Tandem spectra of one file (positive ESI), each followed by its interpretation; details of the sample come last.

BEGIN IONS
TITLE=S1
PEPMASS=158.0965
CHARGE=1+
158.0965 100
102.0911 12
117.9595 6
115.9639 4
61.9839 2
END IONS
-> Reads as inorganic or metal-containing ion. This scan alone may not settle the call. Confidence 0.78. Observed at 683 s.

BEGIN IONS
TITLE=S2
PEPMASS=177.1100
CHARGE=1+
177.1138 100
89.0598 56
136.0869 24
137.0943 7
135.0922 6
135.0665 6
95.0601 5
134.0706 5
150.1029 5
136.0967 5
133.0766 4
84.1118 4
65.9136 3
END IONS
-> The ion at 89.0598 would be the monomer if this is a proton-bound dimer. Low-mass fragments fit 136.0967 C5H14NO3+, 95.0601 C5H7N2+. No confident formula. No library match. Observed at 702 s.

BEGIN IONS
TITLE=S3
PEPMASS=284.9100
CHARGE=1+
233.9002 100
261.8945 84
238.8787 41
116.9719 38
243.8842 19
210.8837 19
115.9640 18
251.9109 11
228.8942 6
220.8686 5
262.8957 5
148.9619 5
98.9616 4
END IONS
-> Reads as inorganic or metal-containing ion. Confidence 0.80. Observed at 673 s.

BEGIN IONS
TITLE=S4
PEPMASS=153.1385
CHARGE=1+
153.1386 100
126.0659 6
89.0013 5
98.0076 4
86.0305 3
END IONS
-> Best ion formula, uncertain: C9H17N2+. This scan alone may not settle the call. Observed at 649 s.

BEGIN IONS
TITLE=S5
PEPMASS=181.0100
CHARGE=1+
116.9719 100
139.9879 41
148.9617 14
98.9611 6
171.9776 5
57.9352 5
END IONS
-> Reads as inorganic or metal-containing ion. Confidence 0.80. Observed at 701 s.

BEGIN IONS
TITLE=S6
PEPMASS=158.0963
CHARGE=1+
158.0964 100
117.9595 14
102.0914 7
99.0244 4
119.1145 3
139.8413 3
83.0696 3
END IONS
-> Reads as inorganic or metal-containing ion. This scan alone may not settle the call. Confidence 0.77. Observed at 652 s.

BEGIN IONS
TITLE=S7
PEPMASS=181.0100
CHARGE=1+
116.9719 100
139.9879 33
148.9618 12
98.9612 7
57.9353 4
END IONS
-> Reads as inorganic or metal-containing ion. Confidence 0.80. Observed at 671 s.

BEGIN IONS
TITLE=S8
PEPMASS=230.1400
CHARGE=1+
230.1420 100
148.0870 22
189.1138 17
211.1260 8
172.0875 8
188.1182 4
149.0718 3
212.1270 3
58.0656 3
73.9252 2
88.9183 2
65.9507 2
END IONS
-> Low-mass fragments fit 148.0870 C8H10N3+, 58.0656 C3H8N+. No confident formula. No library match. Observed at 705 s.

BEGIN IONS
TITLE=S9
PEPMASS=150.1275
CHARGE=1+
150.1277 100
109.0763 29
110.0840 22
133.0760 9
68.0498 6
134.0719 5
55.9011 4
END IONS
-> Ion formula C10H16N+; adduct and structure open. Observed at 684 s.

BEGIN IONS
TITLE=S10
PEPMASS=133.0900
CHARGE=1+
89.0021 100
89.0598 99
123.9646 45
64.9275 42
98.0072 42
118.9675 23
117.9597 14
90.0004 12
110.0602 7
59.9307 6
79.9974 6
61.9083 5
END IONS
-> No confident formula. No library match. Observed at 701 s.

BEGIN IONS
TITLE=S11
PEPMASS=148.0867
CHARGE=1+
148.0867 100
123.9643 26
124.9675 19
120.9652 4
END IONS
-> Ion formula C8H10N3+; adduct and structure open. This scan alone may not settle the call. Observed at 684 s.

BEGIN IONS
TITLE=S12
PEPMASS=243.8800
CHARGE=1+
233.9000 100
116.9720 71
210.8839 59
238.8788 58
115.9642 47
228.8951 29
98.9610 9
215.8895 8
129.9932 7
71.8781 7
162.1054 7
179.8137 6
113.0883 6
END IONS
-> Reads as inorganic or metal-containing ion. Confidence 0.80. Observed at 666 s.

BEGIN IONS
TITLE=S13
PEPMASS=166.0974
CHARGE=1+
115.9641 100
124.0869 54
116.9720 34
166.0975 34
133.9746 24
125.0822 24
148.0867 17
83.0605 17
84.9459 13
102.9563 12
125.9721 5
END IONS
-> Ion formula C8H12N3O+; adduct and structure open. This scan alone may not settle the call. Much of the strong signal is not assigned to this ion. Observed at 675 s.

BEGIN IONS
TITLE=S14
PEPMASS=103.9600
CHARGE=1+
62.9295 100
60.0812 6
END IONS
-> Reads as inorganic or metal-containing ion. This scan alone may not settle the call. Confidence 0.78. Observed at 678 s.

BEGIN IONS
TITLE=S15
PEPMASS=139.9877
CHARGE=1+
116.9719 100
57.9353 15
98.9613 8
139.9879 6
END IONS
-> Reads as inorganic or metal-containing ion. Confidence 0.80. Observed at 667 s.

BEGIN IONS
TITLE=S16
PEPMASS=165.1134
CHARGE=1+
115.9640 100
165.1135 71 precursor
124.0868 52 C6H10N3+ (loss of C2H3N)
83.0605 47 C4H7N2+ (loss of C4H6N2)
148.0866 36 C8H10N3+ (loss of NH3)
116.9720 32
133.9749 27
125.0822 19 C5H9N4+ (loss of C3H4)
107.0603 14 C6H7N2+ (loss of C2H6N2)
123.0917 5 C7H11N2+ (loss of CH2N2)
147.0916 5
END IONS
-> Best ion formula, uncertain: C8H13N4+. Confidence 0.88. Observed at 678 s.

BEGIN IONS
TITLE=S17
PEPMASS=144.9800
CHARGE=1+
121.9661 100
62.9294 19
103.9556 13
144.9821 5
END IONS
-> Reads as inorganic or metal-containing ion. This scan alone may not settle the call. Confidence 0.78. Observed at 698 s.

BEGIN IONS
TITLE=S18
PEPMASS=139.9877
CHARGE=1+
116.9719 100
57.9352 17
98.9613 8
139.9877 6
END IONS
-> Reads as inorganic or metal-containing ion. Confidence 0.80. Observed at 697 s.

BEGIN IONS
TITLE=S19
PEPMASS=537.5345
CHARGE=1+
282.2786 100 C18H36NO+
281.2947 34 C18H37N2+
299.3053 24 C18H39N2O+
283.2826 9
END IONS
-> [M+H]+ of C34H68N2O2; a weak lead is N-[2-(hexadecanoylamino)ethyl]hexadecanamide, CCCCCCCCCCCCCCCC(=O)NCCNC(=O)CCCCCCCCCCCCCCC or something close to it. Class: Fatty Acyls. Confidence 0.68. Observed at 681 s.
Candidates for C34H68N2O2 [M+H]+, with the chance of each: N-[2-(hexadecanoylamino)ethyl]hexadecanamide, CCCCCCCCCCCCCCCC(=O)NCCNC(=O)CCCCCCCCCCCCCCC: 68% | not listed: 32%

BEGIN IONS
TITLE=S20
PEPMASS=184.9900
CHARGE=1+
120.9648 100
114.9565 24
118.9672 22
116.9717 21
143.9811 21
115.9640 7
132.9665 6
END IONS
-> Reads as inorganic or metal-containing ion. Confidence 0.80. Observed at 658 s.

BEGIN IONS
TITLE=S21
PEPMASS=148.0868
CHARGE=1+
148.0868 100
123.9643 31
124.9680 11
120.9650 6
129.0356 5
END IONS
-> Ion formula C8H10N3+; adduct and structure open. This scan alone may not settle the call. Observed at 653 s.

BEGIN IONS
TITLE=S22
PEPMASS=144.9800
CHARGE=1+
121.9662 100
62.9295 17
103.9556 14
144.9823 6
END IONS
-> Reads as inorganic or metal-containing ion. This scan alone may not settle the call. Confidence 0.78. Observed at 667 s.

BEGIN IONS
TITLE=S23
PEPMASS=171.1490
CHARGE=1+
171.1493 100 precursor
89.0709 83 C3H9N2O+ (loss of C6H10)
72.0446 54 C3H6NO+ (loss of C6H13N)
116.9718 30
83.0852 9 C6H11+ (loss of C3H8N2O)
128.1078 5 C7H14NO+ (loss of C2H5N)
56.9399 5
END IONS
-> [M+H]+ of C9H18N2O; best candidate, uncertain: 3-Cyclohexyl-1,1-dimethylurea, CN(C)C(=O)NC1CCCCC1. Confidence 0.57. Observed at 677 s.
Candidates for C9H18N2O [M+H]+, with the chance of each: 3-Cyclohexyl-1,1-dimethylurea, CN(C)C(=O)NC1CCCCC1: 57% | not listed: 43%

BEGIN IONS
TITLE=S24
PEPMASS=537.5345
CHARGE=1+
282.2786 100 C18H36NO+
281.2956 29 C18H37N2+
299.3054 13 C18H39N2O+
283.2844 10
153.9930 6
84.9101 5
62.0357 5
END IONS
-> [M+H]+ of C34H68N2O2; a weak lead is N-[2-(hexadecanoylamino)ethyl]hexadecanamide, CCCCCCCCCCCCCCCC(=O)NCCNC(=O)CCCCCCCCCCCCCCC or something close to it. Class: Fatty Acyls. Confidence 0.68. Observed at 650 s.
Candidates for C34H68N2O2 [M+H]+, with the chance of each: N-[2-(hexadecanoylamino)ethyl]hexadecanamide, CCCCCCCCCCCCCCCC(=O)NCCNC(=O)CCCCCCCCCCCCCCC: 68% | not listed: 32%

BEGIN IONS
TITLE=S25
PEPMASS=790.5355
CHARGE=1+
120.9664 100
164.0087 83 C2H8NNaO4P+
57.0704 10 C4H9+
95.0856 10 C7H11+
649.5102 9
81.0700 8 C6H9+
85.1013 7 C6H13+
272.0886 7
172.1841 6
85.0280 6 C4H5O2+
290.3413 6
146.9549 5
81.8732 5
71.0858 5 C5H11+
184.1841 5
END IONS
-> Best ion formula, uncertain: C43H78NNaO8P+. Class: Glycerophospholipids. Confidence 0.58. Observed at 704 s.

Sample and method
Sample origin: Mus musculus
Acquired on: Q Exactive
Preparation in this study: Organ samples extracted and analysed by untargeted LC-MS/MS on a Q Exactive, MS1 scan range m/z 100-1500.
Sex: female
Material: brain
Dataset: ABX 3D Mouse Plates 22-28
Keywords: 3DMouse
